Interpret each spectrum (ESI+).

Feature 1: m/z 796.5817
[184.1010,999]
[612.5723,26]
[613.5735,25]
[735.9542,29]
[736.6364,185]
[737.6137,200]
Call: Tentative composition C45H83NO8P+. Likely class: Glycerophospholipids. A better scan would help confirm this. tR 19.7 min.

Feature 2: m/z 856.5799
[146.9816,378] [C2H5NaO4P+]
[469.2678,21]
[513.2369,45] [C27H39NaO6P+]
[651.5336,205] [C43H71O4+]
[673.5152,999]
[797.5082,122] [C45H75NaO8P+ (C3H9N lost)]
[856.5815,22] [precursor]
Call: A weak lead: PC 40:6, C48H84NO8P, [M+Na]+. tR 20.3 min.

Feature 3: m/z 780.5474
[95.0849,30]
[146.9816,999] [C2H5NaO4P+]
[184.0731,217]
[267.0702,21]
[376.0848,22]
[441.2339,36]
[465.2362,58] [C23H39NaO6P+]
[575.5024,474] [C37H67O4+]
[597.4838,863]
[721.4754,230] [C39H71NaO8P+ (C3H9N lost)]
[780.5461,86] [precursor]
Call: Ion C42H80NNaO8P+, likely [M+Na]+ of C42H80NO8P; structure open. tR 19.2 min.

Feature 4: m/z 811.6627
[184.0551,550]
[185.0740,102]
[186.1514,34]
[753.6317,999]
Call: Tentative composition C47H92N2O6P+. A better scan would help confirm this. tR 19.4 min.

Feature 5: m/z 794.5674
[184.0724,999] [C5H15NO4P+]
[610.5332,53]
[611.5292,27]
[733.6547,38]
[734.5873,374]
[735.5560,212] [C43H78NO6P+•]
Call: Tentative composition C45H81NO8P+. tR 18.2 min.

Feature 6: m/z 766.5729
[184.0859,999]
[480.4343,25]
[526.4020,111] [C30H57NO4P+]
[625.6171,289]
Call: A weak lead: PC 36:3, C44H82NO8P, [M+H-H2O]+. A better scan would help confirm this. tR 19.7 min.

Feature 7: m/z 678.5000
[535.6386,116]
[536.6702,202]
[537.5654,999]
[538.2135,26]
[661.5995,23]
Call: Reads as inorganic or metal-containing ion. A better scan would help confirm this. tR 18.2 min.

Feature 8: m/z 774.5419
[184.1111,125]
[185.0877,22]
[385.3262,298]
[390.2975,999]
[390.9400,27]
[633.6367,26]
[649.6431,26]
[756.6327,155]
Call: Tentative composition C45H77NO7P+. A better scan would help confirm this. tR 19.9 min.

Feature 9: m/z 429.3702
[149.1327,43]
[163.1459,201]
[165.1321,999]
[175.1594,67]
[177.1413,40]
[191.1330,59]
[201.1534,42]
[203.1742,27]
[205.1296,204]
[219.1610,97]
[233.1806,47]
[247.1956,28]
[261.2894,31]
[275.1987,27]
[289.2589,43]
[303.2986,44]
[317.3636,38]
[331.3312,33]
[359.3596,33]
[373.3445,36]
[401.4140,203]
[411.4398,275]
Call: Ion formula C29H49O2+; adduct and structure open. A better scan would help confirm this. Much of the strong signal is not assigned to this ion. tR 19.1 min.

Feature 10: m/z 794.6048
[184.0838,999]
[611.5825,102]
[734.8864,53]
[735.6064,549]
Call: Tentative composition C46H85NO7P+. Much of the strong signal is not assigned to this ion. tR 20.1 min.

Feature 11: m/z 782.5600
[124.9996,35]
[146.9816,238] [C2H5NaO4P+]
[184.0730,999]
[576.5050,78]
[577.5091,25]
[598.4880,126]
[599.4913,37]
[722.4794,26]
Call: Tentative composition C42H82NNaO8P+. tR 19.1 min.

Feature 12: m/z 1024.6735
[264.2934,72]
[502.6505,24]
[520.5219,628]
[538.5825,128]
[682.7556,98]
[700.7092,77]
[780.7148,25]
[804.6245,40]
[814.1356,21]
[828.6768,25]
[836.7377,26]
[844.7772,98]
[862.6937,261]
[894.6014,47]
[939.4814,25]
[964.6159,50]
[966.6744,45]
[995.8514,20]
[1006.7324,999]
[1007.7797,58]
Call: Tentative composition C52H98NO18+. A better scan would help confirm this. Much of the strong signal is not assigned to this ion. tR 17.8 min.

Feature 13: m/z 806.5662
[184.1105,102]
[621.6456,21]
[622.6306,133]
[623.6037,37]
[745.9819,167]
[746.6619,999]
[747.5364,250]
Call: Tentative composition C46H81NO8P+. Much of the strong signal is not assigned to this ion. tR 18.7 min.

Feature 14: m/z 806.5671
[184.1121,999] [C13H14N+]
[622.6248,77] [C44H80N+]
[623.6732,25]
[745.6590,44]
[746.6301,497]
[747.6194,160]
Call: Ion C46H81NO8P+, likely [M+H]+ of C46H80NO8P; structure open. tR 17.9 min.

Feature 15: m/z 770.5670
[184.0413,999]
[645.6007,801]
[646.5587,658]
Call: Tentative composition C43H81NO8P+. tR 18.3 min.

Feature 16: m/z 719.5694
[184.0762,999] [C12H10NO+]
[595.5620,182]
[701.6572,182]
Call: Likely the lipid SM 34:1;O3 (C39H79N2O7P, [M+H]+). A better scan would help confirm this. tR 17.6 min.

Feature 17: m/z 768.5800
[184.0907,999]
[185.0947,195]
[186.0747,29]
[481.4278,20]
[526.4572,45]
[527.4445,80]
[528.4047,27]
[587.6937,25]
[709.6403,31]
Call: Tentative composition C44H81NO7P+. What was isolated is the M+2 isotope of that ion. tR 19.8 min.

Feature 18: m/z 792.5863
[184.1122,999] [C13H14N+]
[651.6664,63]
[732.6415,217]
[733.6239,106]
Call: Likely the lipid PC O-38:6 (C46H82NO7P, [M+H]+). tR 19.5 min.

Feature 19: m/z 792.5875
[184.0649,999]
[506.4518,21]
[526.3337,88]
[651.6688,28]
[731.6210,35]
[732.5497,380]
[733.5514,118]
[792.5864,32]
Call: Tentative composition C46H83NO7P+. A better scan would help confirm this. tR 20.0 min.

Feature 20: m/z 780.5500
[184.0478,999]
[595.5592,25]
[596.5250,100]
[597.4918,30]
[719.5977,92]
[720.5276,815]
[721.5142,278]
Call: Tentative composition C44H79NO8P+. tR 17.8 min.

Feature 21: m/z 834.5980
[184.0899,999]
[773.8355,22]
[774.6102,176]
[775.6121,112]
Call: Tentative composition C48H85NO8P+. tR 20.2 min.

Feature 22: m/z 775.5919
[146.9816,999]
[184.0731,43] [C5H15NO4P+]
[272.2961,25]
[474.2965,59] [C24H45NO6P+]
[570.5464,548]
[591.5225,26]
[592.5281,884] [C37H70NO4+]
[716.5206,321] [C39H75NO8P+ (C3H9N lost)]
[775.5942,130] [precursor]
Call: Tentative composition C42H84N2O8P+. A better scan would help confirm this. tR 19.5 min.

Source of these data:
Organism: Homo sapiens
Mass spectrometer: LTQ Velos ETD
Method: LC-MS/MS lipidomics, positive mode
Material: blood plasma
Project: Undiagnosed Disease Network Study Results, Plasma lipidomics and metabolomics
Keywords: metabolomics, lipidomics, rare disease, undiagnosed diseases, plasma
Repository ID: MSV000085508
